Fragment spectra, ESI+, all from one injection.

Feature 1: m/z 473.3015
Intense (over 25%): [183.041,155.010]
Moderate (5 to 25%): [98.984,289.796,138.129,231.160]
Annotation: Tentative formulas, best first: C25H46O6P+, score 0.63. If right, neutral C25H45O6P, [M+H]+. Under C25H46O6P+: assigned ions: 183.041 C5H12O5P+, 155.010 C3H8O5P+, 98.984 H4O4P+. Retention 466 s.

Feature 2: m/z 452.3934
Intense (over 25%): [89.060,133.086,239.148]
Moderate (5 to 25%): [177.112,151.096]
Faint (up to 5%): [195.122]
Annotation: Likely CCCCCCCCCCCCCCOCCOCCOCCOCCOCCO or a close isomer (C24H50O6, [M+NH4]+). Likely class: Organooxygen compounds. Retention 468 s.
Annotated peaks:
- 239.148 = C10H23O6+
- 195.122 = C8H19O5+
- 151.096 = C6H15O4+
Ranked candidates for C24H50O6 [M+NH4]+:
- CCCCCCCCCCCCCCOCCOCCOCCOCCOCCO (0.75)
- none of these (0.25)

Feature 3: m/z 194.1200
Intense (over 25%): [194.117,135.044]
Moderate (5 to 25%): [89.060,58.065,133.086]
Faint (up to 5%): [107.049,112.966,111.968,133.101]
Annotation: Ion C11H16NO2+, likely [M+H]+ of C11H15NO2; structure open. Retention 468 s.
Annotated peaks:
- 194.117 = C11H16NO2+ precursor
- 135.044 = C8H7O2+ (C3H9N lost)
- 133.101 = C10H13+ (CH3NO2 lost)
- 107.049 = C7H7O+ (C4H9NO lost)
- 58.065 = C3H8N+
Ranked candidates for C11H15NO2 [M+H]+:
- Butyl 4-aminobenzoate, CCCCOC(=O)c1ccc(N)cc1 (0.20)
- pentyl pyridine-4-carboxylate, CCCCCOC(=O)c1ccncc1 (0.04)
- none of these (0.76)

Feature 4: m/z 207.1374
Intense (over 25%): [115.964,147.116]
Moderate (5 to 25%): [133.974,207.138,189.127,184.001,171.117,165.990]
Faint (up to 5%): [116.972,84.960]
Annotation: Best ion formula, uncertain: C13H19O2+. Much of the strong signal is not assigned to this ion. Retention 469 s.

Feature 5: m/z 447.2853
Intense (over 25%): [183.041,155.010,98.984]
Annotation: Tentative formulas, best first: C23H44O6P+, score 0.39. Retention 470 s.

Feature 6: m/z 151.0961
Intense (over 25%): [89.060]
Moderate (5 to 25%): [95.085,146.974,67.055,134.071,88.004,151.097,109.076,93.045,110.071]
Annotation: [M+H]+ of C6H14O4, probably Triethylene glycol, OCCOCCOCCO. Retention 470 s.
Annotated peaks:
- 151.097 = C6H15O4+ precursor
- 89.060 = C4H9O2+ (piece *CCOCCO)
- 67.055 = C5H7+ (CH8O4 lost)
Ranked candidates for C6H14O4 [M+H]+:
- Triethylene glycol, OCCOCCOCCO (0.81)
- none of these (0.19)

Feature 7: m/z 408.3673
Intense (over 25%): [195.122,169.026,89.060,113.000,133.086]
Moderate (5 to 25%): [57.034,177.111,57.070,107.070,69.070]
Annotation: Best ion formula, uncertain: C22H50NO5+. Retention 471 s.
Annotated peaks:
- 195.122 = C8H19O5+
- 107.070 = C4H11O3+
- 69.070 = C5H9+
- 57.070 = C4H9+
- 57.034 = C3H5O+
Ranked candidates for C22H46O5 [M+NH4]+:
- 2-[2-[2-(2-tetradecoxyethoxy)ethoxy]ethoxy]ethanol, CCCCCCCCCCCCCCOCCOCCOCCOCCO (0.28)
- CCCCCCCCCCCCC(C)OCCOCCOCCOCCO (in silico) (0.03)
- none of these (0.69)

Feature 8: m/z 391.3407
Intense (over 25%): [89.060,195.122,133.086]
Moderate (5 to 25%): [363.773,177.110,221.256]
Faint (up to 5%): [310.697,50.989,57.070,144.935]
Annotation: Likely 2-[2-[2-(2-tetradecoxyethoxy)ethoxy]ethoxy]ethanol, CCCCCCCCCCCCCCOCCOCCOCCOCCO or a close isomer (C22H46O5, [M+H]+). Retention 471 s.
Annotated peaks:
- 195.122 = C8H19O5+
- 57.070 = C4H9+
Ranked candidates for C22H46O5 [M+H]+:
- 2-[2-[2-(2-tetradecoxyethoxy)ethoxy]ethoxy]ethanol, CCCCCCCCCCCCCCOCCOCCOCCOCCO (0.71)
- none of these (0.29)

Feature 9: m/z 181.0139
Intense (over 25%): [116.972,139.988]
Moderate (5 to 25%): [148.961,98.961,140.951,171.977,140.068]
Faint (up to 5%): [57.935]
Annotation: Likely inorganic or metal-containing ion. Retention 471 s.

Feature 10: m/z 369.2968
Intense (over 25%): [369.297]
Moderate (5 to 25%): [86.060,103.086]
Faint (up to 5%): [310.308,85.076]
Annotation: Ion formula C20H42NaO4+; adduct and structure open. Another ion of the same compound would help confirm this. Retention 472 s.

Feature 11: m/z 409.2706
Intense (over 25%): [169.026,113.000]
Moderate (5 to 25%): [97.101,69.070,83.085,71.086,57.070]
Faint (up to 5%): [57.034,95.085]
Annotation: Ion C20H42O6P+, likely [M+H]+ of C20H41O6P; structure open. Retention 472 s.
Annotated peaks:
- 169.026 = C4H10O5P+
- 113.000 = CH6O4P+
- 97.101 = C7H13+
- 95.085 = C7H11+
- 83.085 = C6H11+
- 71.086 = C5H11+
- 69.070 = C5H9+
- 57.070 = C4H9+
- 57.034 = C3H5O+
Ranked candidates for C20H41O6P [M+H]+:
- CCCCCCCCCCCCCCCC1OCC(COP(=O)(O)OC)O1 (in silico) (0.19)
- none of these (0.81)

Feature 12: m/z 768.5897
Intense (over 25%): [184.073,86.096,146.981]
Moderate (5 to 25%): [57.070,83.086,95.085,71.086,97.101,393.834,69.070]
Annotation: Best ion formula, uncertain: C44H83NO7P+. Retention 473 s.
Annotated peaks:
- 184.073 = C5H15NO4P+
- 97.101 = C7H13+
- 95.085 = C7H11+
- 86.096 = C5H12N+
- 83.086 = C6H11+
- 71.086 = C5H11+
- 69.070 = C5H9+
- 57.070 = C4H9+

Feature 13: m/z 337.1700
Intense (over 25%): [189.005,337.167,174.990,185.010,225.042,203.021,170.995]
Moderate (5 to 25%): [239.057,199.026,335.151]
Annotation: Likely nickel adduct ion: NiC15H35O2S+. Retention 473 s.

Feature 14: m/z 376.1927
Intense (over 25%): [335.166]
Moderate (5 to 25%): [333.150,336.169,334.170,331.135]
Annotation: Tentative formulas, best first: C21H30NO3S+, score 0.82. If right, neutral C21H29NO3S, [M+H]+. Under C21H30NO3S+: peaks explained: 335.166 C19H27O3S+, 333.150 C19H25O3S+, 331.135 C19H23O3S+. Retention 474 s.

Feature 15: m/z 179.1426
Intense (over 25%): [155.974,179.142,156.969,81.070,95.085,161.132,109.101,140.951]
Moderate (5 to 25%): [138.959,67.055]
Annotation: Ion C12H19O+, likely [M+H]+ of C12H18O; structure open. Retention 474 s.

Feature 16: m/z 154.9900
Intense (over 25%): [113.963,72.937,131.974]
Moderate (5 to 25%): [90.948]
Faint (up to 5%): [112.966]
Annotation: Likely inorganic or metal-containing ion. Retention 475 s.

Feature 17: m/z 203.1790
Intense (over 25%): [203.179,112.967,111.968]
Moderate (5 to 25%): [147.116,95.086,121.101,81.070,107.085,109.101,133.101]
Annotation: Ion formula C15H23+; adduct and structure open. Retention 477 s.
Annotated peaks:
- 203.179 = C15H23+ precursor
- 147.116 = C11H15+ (C4H8 lost)
- 133.101 = C10H13+ (C5H10 lost)
- 121.101 = C9H13+ (C6H10 lost)
- 109.101 = C8H13+ (C7H10 lost)
- 107.085 = C8H11+ (C7H12 lost)
- 95.086 = C7H11+
- 81.070 = C6H9+

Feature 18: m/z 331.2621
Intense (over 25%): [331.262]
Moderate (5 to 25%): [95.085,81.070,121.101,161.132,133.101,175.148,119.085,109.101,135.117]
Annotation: A weak lead: FA 22:4;O, C22H36O3, [M+H-H2O]+. Retention 477 s.
Annotated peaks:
- 331.262 = C22H35O2+ precursor
- 175.148 = C13H19+
- 161.132 = C12H17+
- 135.117 = C10H15+
- 133.101 = C10H13+
- 121.101 = C9H13+
- 119.085 = C9H11+
- 109.101 = C8H13+
- 95.085 = C7H11+
- 81.070 = C6H9+

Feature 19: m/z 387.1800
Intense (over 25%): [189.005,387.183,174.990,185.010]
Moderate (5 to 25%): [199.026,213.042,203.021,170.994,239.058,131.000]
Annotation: Likely metal adduct ion. Retention 477 s.

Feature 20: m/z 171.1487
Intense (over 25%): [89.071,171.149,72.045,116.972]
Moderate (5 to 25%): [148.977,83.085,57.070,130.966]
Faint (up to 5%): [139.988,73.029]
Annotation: Tentatively 3-Cyclohexyl-1,1-dimethylurea, CN(C)C(=O)NC1CCCCC1 (C9H18N2O, [M+H]+). Retention 480 s.
Annotated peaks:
- 171.149 = C9H19N2O+ precursor
- 89.071 = C3H9N2O+ (C6H10 lost)
- 83.085 = C6H11+ (C3H8N2O lost)
- 72.045 = C3H6NO+ (C6H13N lost)
- 57.070 = C4H9+
Ranked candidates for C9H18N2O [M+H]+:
- 3-Cyclohexyl-1,1-dimethylurea, CN(C)C(=O)NC1CCCCC1 (0.58)
- none of these (0.42)

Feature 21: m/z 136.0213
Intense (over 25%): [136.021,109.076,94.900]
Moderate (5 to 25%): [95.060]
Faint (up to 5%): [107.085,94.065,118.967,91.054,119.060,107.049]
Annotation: Unassigned. Retention 480 s.

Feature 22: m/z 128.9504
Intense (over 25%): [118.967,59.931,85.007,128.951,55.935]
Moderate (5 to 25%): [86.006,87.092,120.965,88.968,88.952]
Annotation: Likely inorganic or metal-containing ion. Retention 480 s.

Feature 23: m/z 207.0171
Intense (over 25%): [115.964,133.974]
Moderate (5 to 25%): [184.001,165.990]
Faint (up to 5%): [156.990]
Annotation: Likely inorganic or metal-containing ion. A better scan would help confirm this. Retention 481 s.

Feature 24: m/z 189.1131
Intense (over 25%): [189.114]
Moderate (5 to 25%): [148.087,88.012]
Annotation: Ion formula C10H13N4+; adduct and structure open. A better scan would help confirm this. Retention 481 s.
Annotated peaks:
- 189.114 = C10H13N4+ precursor
- 148.087 = C8H10N3+ (C2H3N lost)

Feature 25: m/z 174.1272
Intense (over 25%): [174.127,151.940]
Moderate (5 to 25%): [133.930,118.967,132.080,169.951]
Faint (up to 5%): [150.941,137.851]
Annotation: Best ion formula, uncertain: C12H16N+. A better scan would help confirm this. Retention 481 s.

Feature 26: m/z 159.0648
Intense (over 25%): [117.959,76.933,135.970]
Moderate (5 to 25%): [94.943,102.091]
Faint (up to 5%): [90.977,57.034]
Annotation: Likely inorganic or metal-containing ion. Retention 481 s.

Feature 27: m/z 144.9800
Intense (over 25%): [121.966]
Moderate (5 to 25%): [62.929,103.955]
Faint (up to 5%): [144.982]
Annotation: Likely inorganic or metal-containing ion. A better scan would help confirm this. Retention 483 s.

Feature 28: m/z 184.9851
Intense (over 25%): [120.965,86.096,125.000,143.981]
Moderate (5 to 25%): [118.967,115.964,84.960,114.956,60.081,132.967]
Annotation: Likely inorganic or metal-containing ion. Retention 483 s.

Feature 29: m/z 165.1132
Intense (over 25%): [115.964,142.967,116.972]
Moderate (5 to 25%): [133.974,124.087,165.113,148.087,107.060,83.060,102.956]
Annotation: Ion formula C8H13N4+; adduct and structure open. A better scan would help confirm this. Much of the strong signal is not assigned to this ion. Retention 484 s.

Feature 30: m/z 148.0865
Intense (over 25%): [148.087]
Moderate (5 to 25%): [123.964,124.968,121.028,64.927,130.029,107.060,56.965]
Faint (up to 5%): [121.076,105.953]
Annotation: Best ion formula, uncertain: C8H10N3+. Retention 485 s.

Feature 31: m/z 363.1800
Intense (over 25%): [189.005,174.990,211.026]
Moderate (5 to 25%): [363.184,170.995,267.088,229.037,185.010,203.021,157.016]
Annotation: Likely metal adduct ion. Retention 487 s.

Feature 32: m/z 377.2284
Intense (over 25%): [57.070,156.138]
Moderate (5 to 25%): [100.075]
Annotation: Fragments with one fitting formula: 156.138 C9H18NO+, 100.075 C5H10NO+, 57.070 C4H9+. Retention 488 s.

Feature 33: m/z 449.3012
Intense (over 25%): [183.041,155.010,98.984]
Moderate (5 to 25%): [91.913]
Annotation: Tentative formulas, best first: C23H46O6P+, score 0.67; C28H42NaO3+, score 0.08. If right, neutral C23H45O6P, [M+H]+. Under C23H46O6P+: main product ions: 183.041 C5H12O5P+, 155.010 C3H8O5P+, 98.984 H4O4P+. Retention 488 s.

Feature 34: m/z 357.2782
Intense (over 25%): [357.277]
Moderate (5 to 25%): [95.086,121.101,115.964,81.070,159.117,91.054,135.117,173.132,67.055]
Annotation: Best ion formula, uncertain: C24H37O2+. Retention 490 s.
Annotated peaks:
- 357.277 = C24H37O2+ precursor
- 173.132 = C13H17+
- 159.117 = C12H15+
- 135.117 = C10H15+
- 121.101 = C9H13+
- 95.086 = C7H11+
- 91.054 = C7H7+
- 81.070 = C6H9+
- 67.055 = C5H7+

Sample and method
Sample origin: Mus musculus
Instrument: Q Exactive
Preparation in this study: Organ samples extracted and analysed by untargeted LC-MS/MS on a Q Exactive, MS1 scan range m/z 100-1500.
This injection: material: lung; sex: female
Project: ABX 3D Mouse Plates 22-28
Repository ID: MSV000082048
